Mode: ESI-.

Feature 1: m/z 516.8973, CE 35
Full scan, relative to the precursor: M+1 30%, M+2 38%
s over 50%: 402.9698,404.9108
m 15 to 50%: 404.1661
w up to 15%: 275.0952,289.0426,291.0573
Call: Likely inorganic or metal-containing ion. It comes off at 9.4 min.

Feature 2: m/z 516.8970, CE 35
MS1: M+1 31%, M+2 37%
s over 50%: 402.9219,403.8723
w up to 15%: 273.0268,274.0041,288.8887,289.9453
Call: Likely inorganic or metal-containing ion. This scan alone may not settle the call. It comes off at 9.4 min.

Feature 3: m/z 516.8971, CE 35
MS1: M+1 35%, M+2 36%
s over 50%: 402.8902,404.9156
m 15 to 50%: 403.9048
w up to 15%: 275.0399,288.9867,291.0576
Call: Likely inorganic or metal-containing ion. It comes off at 9.4 min.

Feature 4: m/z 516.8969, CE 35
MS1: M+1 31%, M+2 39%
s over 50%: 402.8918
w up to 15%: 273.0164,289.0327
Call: Likely inorganic or metal-containing ion. This scan alone may not settle the call. It comes off at 9.3 min.

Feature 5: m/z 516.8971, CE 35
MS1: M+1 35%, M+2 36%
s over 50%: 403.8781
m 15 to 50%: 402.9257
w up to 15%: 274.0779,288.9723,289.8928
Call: Likely inorganic or metal-containing ion. It comes off at 9.4 min.

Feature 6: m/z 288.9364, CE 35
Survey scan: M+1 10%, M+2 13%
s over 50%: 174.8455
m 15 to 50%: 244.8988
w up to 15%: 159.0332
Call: Likely inorganic or metal-containing ion. It comes off at 9.2 min.

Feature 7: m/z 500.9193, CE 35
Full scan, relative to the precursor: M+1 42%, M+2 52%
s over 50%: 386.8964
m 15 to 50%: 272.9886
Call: Likely inorganic or metal-containing ion. This scan alone may not settle the call. It comes off at 9.4 min.

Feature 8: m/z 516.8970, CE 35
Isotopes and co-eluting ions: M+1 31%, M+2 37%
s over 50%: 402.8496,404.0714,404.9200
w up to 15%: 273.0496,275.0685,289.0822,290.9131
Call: Likely inorganic or metal-containing ion. This scan alone may not settle the call. It comes off at 9.4 min.

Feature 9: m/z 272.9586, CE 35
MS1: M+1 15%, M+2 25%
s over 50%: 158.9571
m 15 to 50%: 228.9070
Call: Likely inorganic or metal-containing ion. It comes off at 9.2 min.

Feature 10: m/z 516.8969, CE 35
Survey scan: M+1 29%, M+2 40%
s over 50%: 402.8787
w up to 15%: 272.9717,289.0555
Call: Likely inorganic or metal-containing ion. This scan alone may not settle the call. It comes off at 9.3 min.

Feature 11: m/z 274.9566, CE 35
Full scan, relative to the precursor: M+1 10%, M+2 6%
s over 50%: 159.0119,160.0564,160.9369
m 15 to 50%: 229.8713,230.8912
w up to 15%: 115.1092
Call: Likely inorganic or metal-containing ion. This scan alone may not settle the call. It comes off at 9.5 min.

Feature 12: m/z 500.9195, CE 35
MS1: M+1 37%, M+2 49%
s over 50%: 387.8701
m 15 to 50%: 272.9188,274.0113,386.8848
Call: Likely inorganic or metal-containing ion. It comes off at 9.5 min.

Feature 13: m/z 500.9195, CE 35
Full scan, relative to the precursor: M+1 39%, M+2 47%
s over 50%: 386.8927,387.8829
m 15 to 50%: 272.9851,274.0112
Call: Likely inorganic or metal-containing ion. It comes off at 9.5 min.

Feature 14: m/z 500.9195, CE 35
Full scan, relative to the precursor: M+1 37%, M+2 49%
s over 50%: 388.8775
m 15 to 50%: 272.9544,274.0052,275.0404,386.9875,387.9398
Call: Likely inorganic or metal-containing ion. It comes off at 9.5 min.

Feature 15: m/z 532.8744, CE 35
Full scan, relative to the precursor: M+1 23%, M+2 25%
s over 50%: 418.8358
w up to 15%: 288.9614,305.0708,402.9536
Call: Likely inorganic or metal-containing ion. It comes off at 9.3 min.

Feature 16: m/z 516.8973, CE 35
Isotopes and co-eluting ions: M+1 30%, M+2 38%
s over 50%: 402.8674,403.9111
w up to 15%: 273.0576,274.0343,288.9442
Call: Likely inorganic or metal-containing ion. It comes off at 9.4 min.

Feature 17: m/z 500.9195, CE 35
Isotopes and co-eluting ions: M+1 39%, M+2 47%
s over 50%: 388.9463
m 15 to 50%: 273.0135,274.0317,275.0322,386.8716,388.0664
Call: Likely inorganic or metal-containing ion. This scan alone may not settle the call. It comes off at 9.5 min.

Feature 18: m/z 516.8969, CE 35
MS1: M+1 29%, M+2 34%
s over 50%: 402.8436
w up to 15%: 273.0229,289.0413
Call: Likely inorganic or metal-containing ion. This scan alone may not settle the call. It comes off at 9.3 min.

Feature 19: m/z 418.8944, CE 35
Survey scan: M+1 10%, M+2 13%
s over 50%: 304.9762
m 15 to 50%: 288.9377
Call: Likely inorganic or metal-containing ion. It comes off at 9.5 min.

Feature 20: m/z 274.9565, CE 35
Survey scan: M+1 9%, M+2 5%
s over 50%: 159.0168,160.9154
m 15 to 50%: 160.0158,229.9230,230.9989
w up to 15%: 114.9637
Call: Likely inorganic or metal-containing ion. This scan alone may not settle the call. It comes off at 9.4 min.

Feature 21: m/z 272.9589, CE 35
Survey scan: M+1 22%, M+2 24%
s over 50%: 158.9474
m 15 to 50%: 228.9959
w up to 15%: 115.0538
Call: Likely inorganic or metal-containing ion. This scan alone may not settle the call. It comes off at 9.3 min.

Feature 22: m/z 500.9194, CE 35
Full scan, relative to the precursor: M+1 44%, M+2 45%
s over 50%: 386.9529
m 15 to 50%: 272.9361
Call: Likely inorganic or metal-containing ion. This scan alone may not settle the call. It comes off at 9.4 min.

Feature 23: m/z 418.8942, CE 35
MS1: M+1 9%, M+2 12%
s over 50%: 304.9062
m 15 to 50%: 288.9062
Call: Likely inorganic or metal-containing ion. It comes off at 9.4 min.

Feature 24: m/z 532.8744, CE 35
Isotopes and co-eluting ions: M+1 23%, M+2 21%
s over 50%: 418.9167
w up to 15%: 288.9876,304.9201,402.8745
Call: Likely inorganic or metal-containing ion. It comes off at 9.4 min.

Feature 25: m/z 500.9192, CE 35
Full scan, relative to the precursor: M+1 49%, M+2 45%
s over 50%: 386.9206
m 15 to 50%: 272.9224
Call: Likely inorganic or metal-containing ion. This scan alone may not settle the call. It comes off at 9.3 min.

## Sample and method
Listed for the study as a whole: Petroselinum crispum, blank sample
MS platform: LTQ-FT (Thermo Fisher Scientific)
This injection: cultivar: Paramount; treatment: greenhouse grown; organism: Petroselinum crispum; tissue: shoot
Dataset: LC-MS analysis of parsley
